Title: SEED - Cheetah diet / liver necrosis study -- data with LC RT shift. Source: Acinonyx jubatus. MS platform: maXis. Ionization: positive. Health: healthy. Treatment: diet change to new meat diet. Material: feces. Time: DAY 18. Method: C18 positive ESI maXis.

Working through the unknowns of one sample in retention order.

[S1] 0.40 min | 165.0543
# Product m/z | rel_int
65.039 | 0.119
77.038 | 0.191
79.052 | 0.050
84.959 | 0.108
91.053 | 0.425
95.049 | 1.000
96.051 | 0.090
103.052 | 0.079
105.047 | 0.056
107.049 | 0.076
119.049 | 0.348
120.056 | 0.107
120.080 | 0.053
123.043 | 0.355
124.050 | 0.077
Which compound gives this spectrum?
Tentative composition C9H9O3+. A better scan would help confirm this. Confidence 0.76.
Peaks:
- m/z 77.038 C6H5+ (C3H4O3 lost)
- m/z 91.053 C7H7+ (C2H2O3 lost)
- m/z 95.049 C6H7O+ (C3H2O2 lost)
- m/z 107.049 C7H7O+ (C2H2O2 lost)
- m/z 119.049 C8H7O+ (CH2O2 lost)
- m/z 120.056 C8H8O+•

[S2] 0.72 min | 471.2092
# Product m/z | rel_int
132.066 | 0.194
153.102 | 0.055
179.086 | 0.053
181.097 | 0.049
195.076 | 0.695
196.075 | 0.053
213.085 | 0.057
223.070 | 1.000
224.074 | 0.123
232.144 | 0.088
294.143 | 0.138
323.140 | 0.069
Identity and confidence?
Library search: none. No formula scored well. Small ions: 153.102 C8H13N2O+, 132.066 C5H10NO3+.

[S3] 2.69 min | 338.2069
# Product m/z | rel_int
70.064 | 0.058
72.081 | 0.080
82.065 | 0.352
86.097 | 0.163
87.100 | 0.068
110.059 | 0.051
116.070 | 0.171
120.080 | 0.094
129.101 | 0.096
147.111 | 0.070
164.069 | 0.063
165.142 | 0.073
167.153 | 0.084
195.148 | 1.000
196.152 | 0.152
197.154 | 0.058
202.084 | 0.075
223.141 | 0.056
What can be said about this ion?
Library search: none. No formula scored well. Small ions: 167.153 C10H19N2+, 116.070 C5H10NO2+, 86.097 C5H12N+, 82.065 C5H8N+, 72.081 C4H10N+. Commonly read as 86.097 (leucine or isoleucine immonium), though other structures fit.

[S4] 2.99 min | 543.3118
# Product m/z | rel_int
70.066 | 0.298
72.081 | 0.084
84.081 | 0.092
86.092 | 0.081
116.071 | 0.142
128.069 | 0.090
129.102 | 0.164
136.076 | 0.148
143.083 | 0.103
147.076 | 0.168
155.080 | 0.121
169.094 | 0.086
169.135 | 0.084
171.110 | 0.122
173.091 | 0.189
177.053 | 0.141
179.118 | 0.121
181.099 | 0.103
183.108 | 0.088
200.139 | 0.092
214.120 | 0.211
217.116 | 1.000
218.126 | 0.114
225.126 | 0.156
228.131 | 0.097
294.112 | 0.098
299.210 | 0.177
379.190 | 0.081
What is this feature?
Tentative composition C24H43N6O8+. A better scan would help confirm this. Confidence 0.67.
Peaks:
- m/z 70.066 C4H8N+
- m/z 72.081 C4H10N+
- m/z 84.081 C5H10N+
- m/z 116.071 C5H10NO2+
- m/z 129.102 C6H13N2O+
- m/z 136.076 C8H10NO+
- m/z 147.076 C5H11N2O3+
- m/z 155.080 C5H9N5O+•
- m/z 177.053 C8H7N3O2+•
- m/z 179.118 C10H15N2O+
- m/z 183.108 C4H15N4O4+
- m/z 200.139 C9H18N3O2+
- m/z 225.126 C14H15N3+•
- m/z 228.131 C5H18N5O5+
- m/z 294.112 C18H16NO3+

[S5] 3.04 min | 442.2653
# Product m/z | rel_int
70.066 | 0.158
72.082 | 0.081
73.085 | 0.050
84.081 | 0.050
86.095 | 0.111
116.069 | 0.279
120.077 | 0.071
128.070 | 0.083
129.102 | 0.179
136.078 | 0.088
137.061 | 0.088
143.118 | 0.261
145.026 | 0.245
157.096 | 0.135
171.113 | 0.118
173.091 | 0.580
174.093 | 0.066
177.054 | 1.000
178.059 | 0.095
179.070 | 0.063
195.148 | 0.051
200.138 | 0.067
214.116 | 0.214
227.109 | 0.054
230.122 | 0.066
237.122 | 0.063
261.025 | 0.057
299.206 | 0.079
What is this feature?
Likely formula C20H35N5O6 ([M+H]+, ion C20H36N5O6+). Likely class: Polypeptides. A better scan would help confirm this. Confidence 0.85.
Peaks:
- m/z 84.081 C5H10N+
- m/z 86.095 C5H12N+
- m/z 120.077 C3H10N3O2+
- m/z 128.070 C6H10NO2+
- m/z 129.102 C6H13N2O+
- m/z 143.118 C7H15N2O+
- m/z 157.096 C7H13N2O2+
- m/z 171.113 C8H15N2O2+
- m/z 173.091 C7H13N2O3+
- m/z 177.054 C10H9O3+
- m/z 179.070 C10H11O3+
- m/z 195.148 C11H19N2O+
- m/z 237.122 C12H17N2O3+
- m/z 299.206 C14H27N4O3+

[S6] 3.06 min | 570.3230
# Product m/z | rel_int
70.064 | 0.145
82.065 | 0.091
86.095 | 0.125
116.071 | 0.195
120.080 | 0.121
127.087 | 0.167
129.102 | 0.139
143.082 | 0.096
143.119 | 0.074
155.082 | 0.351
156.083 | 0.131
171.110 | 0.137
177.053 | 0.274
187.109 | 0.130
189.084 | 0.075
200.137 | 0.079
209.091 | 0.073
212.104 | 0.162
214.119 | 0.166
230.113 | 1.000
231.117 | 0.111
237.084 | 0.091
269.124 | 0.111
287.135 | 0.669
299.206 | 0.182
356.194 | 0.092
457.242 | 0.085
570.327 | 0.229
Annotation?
Likely formula C25H43N7O8 ([M+H]+, ion C25H44N7O8+). Confidence 0.88.
Peaks:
- m/z 82.065 C5H8N+
- m/z 86.095 C5H12N+
- m/z 116.071 C5H10NO2+
- m/z 120.080 C8H10N+
- m/z 127.087 C6H11N2O+
- m/z 129.102 C6H13N2O+
- m/z 155.082 C7H11N2O2+
- m/z 177.053 C8H7N3O2+•
- m/z 209.091 C10H13N2O3+
- m/z 212.104 C11H16O4+•
- m/z 214.119 C9H16N3O3+
- m/z 230.113 C9H16N3O4+
- m/z 269.124 C11H17N4O4+
- m/z 287.135 C11H19N4O5+
- m/z 299.206 C12H25N7O2+•
- m/z 570.327 C25H44N7O8+ (precursor)

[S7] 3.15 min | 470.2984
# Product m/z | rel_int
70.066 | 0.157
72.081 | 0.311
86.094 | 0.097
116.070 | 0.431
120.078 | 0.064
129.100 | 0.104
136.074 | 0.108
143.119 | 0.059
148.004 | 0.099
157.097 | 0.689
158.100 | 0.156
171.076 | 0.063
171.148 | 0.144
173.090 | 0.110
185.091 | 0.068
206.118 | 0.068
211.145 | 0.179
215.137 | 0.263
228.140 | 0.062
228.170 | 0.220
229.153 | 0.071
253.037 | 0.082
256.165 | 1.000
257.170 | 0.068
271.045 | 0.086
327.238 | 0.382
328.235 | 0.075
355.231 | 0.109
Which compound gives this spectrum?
Tentative composition C22H40N5O6+. Confidence 0.56.
Peaks:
- m/z 70.066 C4H8N+
- m/z 72.081 C4H10N+
- m/z 116.070 C5H10NO2+
- m/z 136.074 C6H8N4+•
- m/z 157.097 C7H13N2O2+
- m/z 171.076 C7H11N2O3+
- m/z 171.148 C9H19N2O+
- m/z 185.091 C8H13N2O3+
- m/z 206.118 C12H16NO2+
- m/z 228.170 C11H22N3O2+
- m/z 256.165 C12H22N3O3+
- m/z 327.238 C16H31N4O3+
- m/z 328.235 C15H30N5O3+
Chance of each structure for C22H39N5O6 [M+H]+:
- CC(=O)NCC(=O)NC(CCCCN(C)C)C(=O)NC(C(=O)N1CCCC1C(=O)O)C(C)C (in silico) (0.10)
- not listed (0.90)

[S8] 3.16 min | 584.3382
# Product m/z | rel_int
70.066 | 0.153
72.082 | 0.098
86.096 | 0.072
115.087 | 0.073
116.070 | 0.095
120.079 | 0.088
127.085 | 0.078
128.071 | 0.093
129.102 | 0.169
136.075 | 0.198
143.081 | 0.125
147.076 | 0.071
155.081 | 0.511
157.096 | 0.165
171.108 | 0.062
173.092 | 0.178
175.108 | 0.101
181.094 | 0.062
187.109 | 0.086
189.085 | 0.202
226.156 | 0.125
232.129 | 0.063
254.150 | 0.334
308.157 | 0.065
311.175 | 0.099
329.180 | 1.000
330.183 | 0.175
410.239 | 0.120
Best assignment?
Likely formula C26H45N7O8 ([M+H]+, ion C26H46N7O8+). Likely class: Polypeptides. Confidence 0.86.
Peaks:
- m/z 70.066 C4H8N+
- m/z 86.096 C5H12N+
- m/z 115.087 C5H11N2O+
- m/z 116.070 C5H10NO2+
- m/z 129.102 C6H13N2O+
- m/z 136.075 C8H10NO+
- m/z 143.081 C6H11N2O2+
- m/z 147.076 C5H11N2O3+
- m/z 155.081 C7H11N2O2+
- m/z 157.096 C7H13N2O2+
- m/z 173.092 C7H13N2O3+
- m/z 175.108 C7H15N2O3+
- m/z 254.150 C12H20N3O3+
- m/z 308.157 C10H22N5O6+
- m/z 311.175 C19H23N2O2+
- m/z 410.239 C19H32N5O5+
Chance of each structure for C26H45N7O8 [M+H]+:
- CC(C)C(NC(=O)CNC(=O)C1CCCN1C(=O)C(NC(=O)C(NC(=O)CN)C(C)C)C(C)C)C(=O)NCC(=O)O (in silico) (0.15)
- not listed (0.85)

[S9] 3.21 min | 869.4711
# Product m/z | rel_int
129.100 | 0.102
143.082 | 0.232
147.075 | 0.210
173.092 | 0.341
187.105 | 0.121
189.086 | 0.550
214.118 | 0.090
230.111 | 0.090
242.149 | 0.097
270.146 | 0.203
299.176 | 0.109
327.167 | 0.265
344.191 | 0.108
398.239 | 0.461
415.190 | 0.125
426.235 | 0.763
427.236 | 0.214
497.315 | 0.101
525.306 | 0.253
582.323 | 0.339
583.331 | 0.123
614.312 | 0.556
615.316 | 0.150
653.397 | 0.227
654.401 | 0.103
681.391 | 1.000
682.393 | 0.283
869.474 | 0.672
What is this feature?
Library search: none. No formula scored well. Small ions: 173.092 C7H13N2O3+.

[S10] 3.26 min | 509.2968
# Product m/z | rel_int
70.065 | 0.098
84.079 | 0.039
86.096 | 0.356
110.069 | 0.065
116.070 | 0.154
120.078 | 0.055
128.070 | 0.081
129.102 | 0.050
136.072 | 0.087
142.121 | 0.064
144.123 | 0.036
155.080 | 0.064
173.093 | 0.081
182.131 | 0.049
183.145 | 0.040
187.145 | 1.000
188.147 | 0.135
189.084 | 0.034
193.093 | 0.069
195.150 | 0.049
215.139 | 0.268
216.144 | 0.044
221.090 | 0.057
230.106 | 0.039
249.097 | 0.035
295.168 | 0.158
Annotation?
Likely formula C25H40N4O7 ([M+H]+, ion C25H41N4O7+).

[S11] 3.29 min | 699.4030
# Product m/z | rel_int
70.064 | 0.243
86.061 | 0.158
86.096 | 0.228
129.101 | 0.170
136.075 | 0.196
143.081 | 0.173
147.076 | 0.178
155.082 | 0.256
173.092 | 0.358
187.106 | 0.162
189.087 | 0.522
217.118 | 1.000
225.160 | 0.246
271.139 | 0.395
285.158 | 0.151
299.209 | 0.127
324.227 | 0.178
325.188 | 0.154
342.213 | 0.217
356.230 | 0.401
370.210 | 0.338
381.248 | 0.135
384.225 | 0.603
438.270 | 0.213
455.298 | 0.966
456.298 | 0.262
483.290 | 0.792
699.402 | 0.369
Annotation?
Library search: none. Formula candidates: C40H52FN6O4+ (score 0.26, explains 100%). Small ions: 147.076 C5H11N2O3+, 143.081 C6H11N2O2+, 136.075 C8H10NO+, 86.096 C5H12N+, 86.061 C4H8NO+, 70.064 C4H8N+. Commonly read as 136.075 (tyrosine immonium), 86.096 (leucine or isoleucine immonium), 70.064 (proline immonium), though other structures fit.

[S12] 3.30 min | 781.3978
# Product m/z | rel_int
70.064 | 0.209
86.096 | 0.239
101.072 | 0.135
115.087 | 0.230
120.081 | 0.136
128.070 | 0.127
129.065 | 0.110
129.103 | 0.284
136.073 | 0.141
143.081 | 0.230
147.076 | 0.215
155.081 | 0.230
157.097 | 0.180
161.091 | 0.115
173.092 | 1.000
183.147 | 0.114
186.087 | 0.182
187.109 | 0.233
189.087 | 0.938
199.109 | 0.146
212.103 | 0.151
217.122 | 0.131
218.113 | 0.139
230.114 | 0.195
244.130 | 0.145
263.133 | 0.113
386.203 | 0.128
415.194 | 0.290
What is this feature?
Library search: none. No formula scored well. Small ions: 173.092 C7H13N2O3+, 157.097 C7H13N2O2+, 147.076 C5H11N2O3+, 143.081 C6H11N2O2+, 129.065 C5H9N2O2+, 128.070 C6H10NO2+, 115.087 C5H11N2O+, 86.096 C5H12N+, 70.064 C4H8N+. Commonly read as 86.096 (leucine or isoleucine immonium), 70.064 (proline immonium), though other structures fit.

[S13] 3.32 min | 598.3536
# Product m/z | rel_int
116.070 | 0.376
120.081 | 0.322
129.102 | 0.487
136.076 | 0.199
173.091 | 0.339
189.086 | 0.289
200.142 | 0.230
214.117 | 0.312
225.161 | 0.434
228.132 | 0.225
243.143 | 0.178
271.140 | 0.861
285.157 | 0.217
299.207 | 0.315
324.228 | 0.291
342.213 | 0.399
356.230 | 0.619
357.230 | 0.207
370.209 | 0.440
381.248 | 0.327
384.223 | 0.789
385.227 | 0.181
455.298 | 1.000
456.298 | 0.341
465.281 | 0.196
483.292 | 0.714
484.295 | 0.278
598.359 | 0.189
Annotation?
Likely formula C27H47N7O8 ([M+H]+, ion C27H48N7O8+). Confidence 0.80.
Peaks:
- m/z 116.070 C5H10NO2+
- m/z 120.081 C8H10N+
- m/z 129.102 C6H13N2O+
- m/z 136.076 C8H10NO+
- m/z 173.091 C7H13N2O3+
- m/z 189.086 C7H13N2O4+
- m/z 200.142 C14H18N+
- m/z 214.117 C9H16N3O3+
- m/z 228.132 C8H16N6O2+•
- m/z 243.143 C8H17N7O2+•
- m/z 271.140 C11H19N4O4+
- m/z 299.207 C14H27N4O3+
- m/z 324.228 C17H30N3O3+
- m/z 342.213 C15H28N5O4+
- m/z 357.230 C22H31NO3+•
- m/z 384.223 C17H30N5O5+
- m/z 465.281 C22H37N6O5+
- m/z 483.292 C22H39N6O6+
- m/z 598.359 C27H48N7O8+ (precursor)

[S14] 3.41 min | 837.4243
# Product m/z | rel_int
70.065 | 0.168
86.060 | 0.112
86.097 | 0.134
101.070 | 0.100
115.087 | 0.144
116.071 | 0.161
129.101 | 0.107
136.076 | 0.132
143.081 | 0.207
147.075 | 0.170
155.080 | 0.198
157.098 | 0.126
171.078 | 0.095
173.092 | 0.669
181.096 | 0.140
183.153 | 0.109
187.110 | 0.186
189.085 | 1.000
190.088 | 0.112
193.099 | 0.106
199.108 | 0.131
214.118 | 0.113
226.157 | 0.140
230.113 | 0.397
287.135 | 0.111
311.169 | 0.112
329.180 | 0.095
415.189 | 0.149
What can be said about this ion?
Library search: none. No formula scored well. Small ions: 173.092 C7H13N2O3+, 143.081 C6H11N2O2+, 136.076 C8H10NO+, 116.071 C5H10NO2+, 115.087 C5H11N2O+, 101.070 C4H9N2O+, 86.060 C4H8NO+, 70.065 C4H8N+. Commonly read as 70.065 (proline immonium), though other structures fit.

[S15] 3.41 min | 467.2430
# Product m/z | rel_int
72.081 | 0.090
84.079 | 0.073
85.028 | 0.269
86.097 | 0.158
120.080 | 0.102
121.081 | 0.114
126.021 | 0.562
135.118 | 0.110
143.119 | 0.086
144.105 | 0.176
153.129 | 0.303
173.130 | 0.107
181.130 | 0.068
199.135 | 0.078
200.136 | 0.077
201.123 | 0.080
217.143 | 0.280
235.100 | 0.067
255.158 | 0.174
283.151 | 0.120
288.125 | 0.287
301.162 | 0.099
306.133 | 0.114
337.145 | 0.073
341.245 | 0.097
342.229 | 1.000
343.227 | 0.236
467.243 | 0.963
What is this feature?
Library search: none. No formula scored well. Small ions: 120.080 C8H10N+, 85.028 C4H5O2+, 72.081 C4H10N+.

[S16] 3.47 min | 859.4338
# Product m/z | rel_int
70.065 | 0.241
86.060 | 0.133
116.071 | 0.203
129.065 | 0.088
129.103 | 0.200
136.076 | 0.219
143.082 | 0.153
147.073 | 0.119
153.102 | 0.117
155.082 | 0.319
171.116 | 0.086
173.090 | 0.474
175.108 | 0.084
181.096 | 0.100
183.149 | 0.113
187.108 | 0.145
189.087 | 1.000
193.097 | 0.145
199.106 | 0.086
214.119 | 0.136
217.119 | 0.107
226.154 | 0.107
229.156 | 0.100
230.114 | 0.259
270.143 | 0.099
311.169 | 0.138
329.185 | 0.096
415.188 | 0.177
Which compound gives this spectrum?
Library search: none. No formula scored well. Small ions: 171.116 C13H15+, 153.102 C8H13N2O+, 136.076 C8H10NO+, 129.065 C5H9N2O2+, 86.060 C4H8NO+, 70.065 C4H8N+. Commonly read as 136.076 (tyrosine immonium), 70.065 (proline immonium), though other structures fit.

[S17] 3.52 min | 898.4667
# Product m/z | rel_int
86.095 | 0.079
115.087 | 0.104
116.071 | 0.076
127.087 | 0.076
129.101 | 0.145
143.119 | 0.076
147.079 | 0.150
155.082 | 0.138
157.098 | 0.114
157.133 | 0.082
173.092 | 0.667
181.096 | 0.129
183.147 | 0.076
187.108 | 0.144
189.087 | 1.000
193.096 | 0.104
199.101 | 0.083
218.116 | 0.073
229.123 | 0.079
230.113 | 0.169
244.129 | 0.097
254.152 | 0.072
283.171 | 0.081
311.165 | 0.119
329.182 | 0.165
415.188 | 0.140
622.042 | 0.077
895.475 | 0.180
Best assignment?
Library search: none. No formula scored well. Small ions: 173.092 C7H13N2O3+, 157.133 C8H17N2O+, 127.087 C6H11N2O+, 115.087 C5H11N2O+.

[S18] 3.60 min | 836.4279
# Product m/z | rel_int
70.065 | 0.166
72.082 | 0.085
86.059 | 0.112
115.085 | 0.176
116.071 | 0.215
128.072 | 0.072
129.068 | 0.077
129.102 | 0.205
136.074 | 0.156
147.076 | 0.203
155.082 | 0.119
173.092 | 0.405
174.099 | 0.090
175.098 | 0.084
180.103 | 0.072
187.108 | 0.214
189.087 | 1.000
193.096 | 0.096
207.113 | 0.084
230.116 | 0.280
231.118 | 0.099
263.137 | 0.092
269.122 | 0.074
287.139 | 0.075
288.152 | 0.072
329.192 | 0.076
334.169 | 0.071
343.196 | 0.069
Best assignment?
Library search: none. No formula scored well. Small ions: 173.092 C7H13N2O3+, 147.076 C5H11N2O3+, 129.102 C6H13N2O+, 116.071 C5H10NO2+, 86.059 C4H8NO+, 70.065 C4H8N+. Commonly read as 70.065 (proline immonium), though other structures fit.

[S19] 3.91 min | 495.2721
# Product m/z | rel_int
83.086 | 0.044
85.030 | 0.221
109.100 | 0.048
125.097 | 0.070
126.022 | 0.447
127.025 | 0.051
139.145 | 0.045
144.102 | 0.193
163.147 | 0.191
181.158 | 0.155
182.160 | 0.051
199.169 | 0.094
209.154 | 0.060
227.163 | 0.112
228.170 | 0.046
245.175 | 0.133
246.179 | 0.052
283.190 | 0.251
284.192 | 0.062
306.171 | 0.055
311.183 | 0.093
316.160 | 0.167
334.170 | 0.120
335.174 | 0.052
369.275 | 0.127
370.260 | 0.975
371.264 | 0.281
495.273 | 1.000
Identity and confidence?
Likely formula C22H42N2O8S ([M+H]+, ion C22H43N2O8S+).
